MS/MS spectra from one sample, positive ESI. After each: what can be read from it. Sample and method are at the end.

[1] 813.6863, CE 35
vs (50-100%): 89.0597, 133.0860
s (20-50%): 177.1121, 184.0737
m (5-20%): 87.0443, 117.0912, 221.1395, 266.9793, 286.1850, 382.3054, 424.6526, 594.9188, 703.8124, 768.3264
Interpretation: Likely formula C47H93N2O6P ([M+H]+, ion C47H94N2O6P+). Estimated probability 0.76. tR 14.3 min.
Annotated peaks: 184.0737 = C5H15NO4P+ | 117.0912 = C6H13O2+ | 87.0443 = C4H7O2+

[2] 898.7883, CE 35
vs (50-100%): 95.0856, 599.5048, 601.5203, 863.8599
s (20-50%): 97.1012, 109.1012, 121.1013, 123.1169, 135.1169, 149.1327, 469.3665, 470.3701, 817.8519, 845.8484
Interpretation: Ion formula C57H104NO6+; adduct and structure open. Likely class: Glycerolipids. Estimated probability 0.97. The spectrum may be mixed. tR 14.3 min.
Annotated peaks: 601.5203 = C39H69O4+ | 599.5048 = C39H67O4+ | 469.3665 = C31H49O3+ | 149.1327 = C11H17+ | 135.1169 = C10H15+ | 123.1169 = C9H15+ | 121.1013 = C9H13+ | 109.1012 = C8H13+ | 97.1012 = C7H13+ | 95.0856 = C7H11+

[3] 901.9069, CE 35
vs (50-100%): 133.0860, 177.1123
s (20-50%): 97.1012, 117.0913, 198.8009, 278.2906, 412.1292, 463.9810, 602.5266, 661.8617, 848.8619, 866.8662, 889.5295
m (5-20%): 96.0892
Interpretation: Mass differences fit H2O + NH3 to 866.8662. By mass alone: 117.0913 C6H13O2+, 97.1012 C7H13+. The spectrum may be mixed. tR 14.2 min.

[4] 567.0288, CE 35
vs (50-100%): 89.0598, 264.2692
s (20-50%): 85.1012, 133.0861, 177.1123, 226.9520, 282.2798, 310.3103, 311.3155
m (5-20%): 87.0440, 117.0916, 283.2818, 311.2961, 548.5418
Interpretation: By mass alone: 117.0916 C6H13O2+, 89.0598 C4H9O2+, 87.0440 C4H7O2+, 85.1012 C6H13+. Commonly read as 89.0598 (polyethylene glycol unit), though other structures fit. The spectrum may be mixed. tR 14.2 min.

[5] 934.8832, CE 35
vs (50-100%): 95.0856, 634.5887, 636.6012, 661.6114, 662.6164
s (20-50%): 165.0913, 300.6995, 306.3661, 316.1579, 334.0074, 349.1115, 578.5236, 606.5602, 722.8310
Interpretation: Ion formula C59H116NO6+; adduct and structure open. tR 14.2 min.

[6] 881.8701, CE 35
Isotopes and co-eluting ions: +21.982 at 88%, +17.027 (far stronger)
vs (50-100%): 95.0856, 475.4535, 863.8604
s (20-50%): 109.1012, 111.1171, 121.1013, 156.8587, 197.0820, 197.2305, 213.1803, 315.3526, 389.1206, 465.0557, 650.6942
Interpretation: Ion formula C60H113O3+; adduct and structure open. This ion alone may not settle the call. tR 14.2 min.

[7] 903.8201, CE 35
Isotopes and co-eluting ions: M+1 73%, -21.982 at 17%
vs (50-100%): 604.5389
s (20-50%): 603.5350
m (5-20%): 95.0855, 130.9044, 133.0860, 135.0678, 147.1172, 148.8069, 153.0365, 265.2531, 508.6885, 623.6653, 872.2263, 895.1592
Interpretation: Ion formula C57H108NO6+; adduct and structure open. What was isolated is the M+1 isotope of that ion. tR 14.3 min.

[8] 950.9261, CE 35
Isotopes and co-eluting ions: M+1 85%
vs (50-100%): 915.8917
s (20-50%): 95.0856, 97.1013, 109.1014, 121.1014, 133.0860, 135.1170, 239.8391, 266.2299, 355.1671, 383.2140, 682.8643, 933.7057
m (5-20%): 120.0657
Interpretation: By mass alone: 135.1170 C10H15+, 121.1014 C9H13+, 120.0657 C4H10NO3+, 109.1014 C8H13+, 97.1013 C7H13+, 95.0856 C7H11+. tR 14.2 min.

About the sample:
Source: Homo sapiens
Instrument: Obitrap ID-X Tribrid
Run details: time: 219 days post-mortem; method: reversed-phase C18, positive ESI, lipidomics; material: tibial bone; decomposition stage: Skeletonised; clinical group: deceased body donor
Study: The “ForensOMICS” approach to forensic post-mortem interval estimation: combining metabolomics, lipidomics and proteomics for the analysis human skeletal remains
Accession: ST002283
